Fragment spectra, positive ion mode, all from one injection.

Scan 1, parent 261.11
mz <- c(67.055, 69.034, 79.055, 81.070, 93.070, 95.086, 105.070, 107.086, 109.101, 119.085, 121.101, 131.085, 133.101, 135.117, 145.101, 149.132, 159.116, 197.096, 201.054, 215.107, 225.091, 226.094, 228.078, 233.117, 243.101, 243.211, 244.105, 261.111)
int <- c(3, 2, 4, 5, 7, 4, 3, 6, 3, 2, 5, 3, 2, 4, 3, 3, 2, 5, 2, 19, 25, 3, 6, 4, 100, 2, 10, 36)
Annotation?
By mass alone: 107.086 C8H11+, 93.070 C7H9+, 81.070 C6H9+. Observed at 5.3 min.

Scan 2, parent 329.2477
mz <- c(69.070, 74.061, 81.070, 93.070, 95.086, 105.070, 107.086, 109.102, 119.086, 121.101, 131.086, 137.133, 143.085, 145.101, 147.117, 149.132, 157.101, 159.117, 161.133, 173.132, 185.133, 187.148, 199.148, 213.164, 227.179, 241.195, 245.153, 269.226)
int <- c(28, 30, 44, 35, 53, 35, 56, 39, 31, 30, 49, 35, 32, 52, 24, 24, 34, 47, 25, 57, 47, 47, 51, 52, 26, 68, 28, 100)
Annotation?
By mass alone: 173.132 C13H17+, 161.133 C12H17+, 159.117 C12H15+, 157.101 C12H13+, 149.132 C11H17+, 145.101 C11H13+, 143.085 C11H11+, 137.133 C10H17+, 131.086 C10H11+, 119.086 C9H11+, 109.102 C8H13+, 107.086 C8H11+, 105.070 C8H9+, 95.086 C7H11+, 93.070 C7H9+, 81.070 C6H9+, 74.061 C3H8NO+, 69.070 C5H9+. Observed at 5.4 min.

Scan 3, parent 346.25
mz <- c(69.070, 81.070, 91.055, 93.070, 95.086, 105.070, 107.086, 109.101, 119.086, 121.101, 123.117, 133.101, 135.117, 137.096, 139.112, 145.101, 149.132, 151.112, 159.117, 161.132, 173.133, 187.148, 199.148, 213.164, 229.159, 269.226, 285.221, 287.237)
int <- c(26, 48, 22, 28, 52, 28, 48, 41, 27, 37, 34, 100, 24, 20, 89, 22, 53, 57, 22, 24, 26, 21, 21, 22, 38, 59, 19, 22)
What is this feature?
By mass alone: 173.133 C13H17+, 161.132 C12H17+, 159.117 C12H15+, 151.112 C10H15O+, 149.132 C11H17+, 145.101 C11H13+, 139.112 C9H15O+, 137.096 C9H13O+, 119.086 C9H11+, 109.101 C8H13+, 107.086 C8H11+, 105.070 C8H9+, 95.086 C7H11+, 93.070 C7H9+, 91.055 C7H7+, 81.070 C6H9+, 69.070 C5H9+. Commonly read as 91.055 (benzyl or tropylium), though other structures fit. Observed at 5.4 min.

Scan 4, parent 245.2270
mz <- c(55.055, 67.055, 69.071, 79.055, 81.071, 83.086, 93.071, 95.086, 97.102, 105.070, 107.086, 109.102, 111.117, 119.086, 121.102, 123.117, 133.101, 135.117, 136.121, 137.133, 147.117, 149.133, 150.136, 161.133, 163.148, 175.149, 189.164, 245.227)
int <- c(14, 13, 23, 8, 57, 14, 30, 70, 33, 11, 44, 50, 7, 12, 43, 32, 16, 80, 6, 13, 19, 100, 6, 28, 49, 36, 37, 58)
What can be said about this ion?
By mass alone: 163.148 C12H19+, 161.133 C12H17+, 149.133 C11H17+, 137.133 C10H17+, 119.086 C9H11+, 111.117 C8H15+, 109.102 C8H13+, 107.086 C8H11+, 105.070 C8H9+, 97.102 C7H13+, 95.086 C7H11+, 93.071 C7H9+, 81.071 C6H9+, 79.055 C6H7+. Observed at 5.5 min.

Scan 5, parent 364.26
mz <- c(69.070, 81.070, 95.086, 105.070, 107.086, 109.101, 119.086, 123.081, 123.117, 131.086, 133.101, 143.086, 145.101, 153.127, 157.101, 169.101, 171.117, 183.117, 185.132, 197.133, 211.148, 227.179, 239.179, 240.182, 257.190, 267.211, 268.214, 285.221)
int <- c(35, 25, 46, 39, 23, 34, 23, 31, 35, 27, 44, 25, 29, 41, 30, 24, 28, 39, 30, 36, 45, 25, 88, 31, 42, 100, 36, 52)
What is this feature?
By mass alone: 171.117 C13H15+, 169.101 C13H13+, 157.101 C12H13+, 153.127 C10H17O+, 145.101 C11H13+, 143.086 C11H11+, 131.086 C10H11+, 123.081 C8H11O+, 119.086 C9H11+, 109.101 C8H13+, 107.086 C8H11+, 105.070 C8H9+, 95.086 C7H11+, 81.070 C6H9+, 69.070 C5H9+. Observed at 5.5 min.

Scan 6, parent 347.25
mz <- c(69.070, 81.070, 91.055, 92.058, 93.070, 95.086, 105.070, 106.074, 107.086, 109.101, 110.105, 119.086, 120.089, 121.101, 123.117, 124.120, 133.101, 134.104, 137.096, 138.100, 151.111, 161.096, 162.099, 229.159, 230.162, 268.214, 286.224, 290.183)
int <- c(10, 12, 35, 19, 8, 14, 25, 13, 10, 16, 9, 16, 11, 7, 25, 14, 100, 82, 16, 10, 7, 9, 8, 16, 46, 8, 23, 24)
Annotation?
By mass alone: 137.096 C9H13O+, 119.086 C9H11+, 109.101 C8H13+, 107.086 C8H11+, 105.070 C8H9+, 95.086 C7H11+, 93.070 C7H9+, 91.055 C7H7+, 81.070 C6H9+, 69.070 C5H9+. Commonly read as 91.055 (benzyl or tropylium), though other structures fit. Observed at 5.5 min.

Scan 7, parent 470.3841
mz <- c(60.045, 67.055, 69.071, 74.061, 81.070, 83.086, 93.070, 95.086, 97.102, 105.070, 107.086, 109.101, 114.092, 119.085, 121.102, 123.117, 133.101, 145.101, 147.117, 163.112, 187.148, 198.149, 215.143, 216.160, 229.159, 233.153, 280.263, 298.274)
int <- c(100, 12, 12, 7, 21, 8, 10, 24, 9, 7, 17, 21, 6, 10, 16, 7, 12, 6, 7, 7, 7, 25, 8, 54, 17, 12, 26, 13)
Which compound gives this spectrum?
By mass alone: 163.112 C11H15O+, 145.101 C11H13+, 119.085 C9H11+, 114.092 C6H12NO+, 109.101 C8H13+, 107.086 C8H11+, 105.070 C8H9+, 97.102 C7H13+, 95.086 C7H11+, 93.070 C7H9+, 83.086 C6H11+, 81.070 C6H9+, 74.061 C3H8NO+, 69.071 C5H9+, 67.055 C5H7+. Observed at 5.5 min.

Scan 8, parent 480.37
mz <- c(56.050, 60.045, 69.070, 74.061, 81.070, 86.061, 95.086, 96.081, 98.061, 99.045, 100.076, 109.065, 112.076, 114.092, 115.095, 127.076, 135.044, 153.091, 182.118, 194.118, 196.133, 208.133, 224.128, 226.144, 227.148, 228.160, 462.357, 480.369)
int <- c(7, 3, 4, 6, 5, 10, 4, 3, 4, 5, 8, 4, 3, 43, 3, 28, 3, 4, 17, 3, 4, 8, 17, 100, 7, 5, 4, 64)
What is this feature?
By mass alone: 127.076 C7H11O2+, 114.092 C6H12NO+, 100.076 C5H10NO+, 86.061 C4H8NO+, 81.070 C6H9+, 74.061 C3H8NO+, 56.050 C3H6N+. Observed at 5.6 min.

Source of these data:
Organism: Euphorbiaceae
MS platform: Q-Exactive Plus
Preparation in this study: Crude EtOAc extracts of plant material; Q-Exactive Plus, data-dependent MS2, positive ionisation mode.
Material: plant crude extract
Extract: ethyl acetate
Setting: New Caledonia
Method: Q-Exactive Plus, ddMS2, positive mode
Dataset: New Caledonian Euphorbiaceae part1
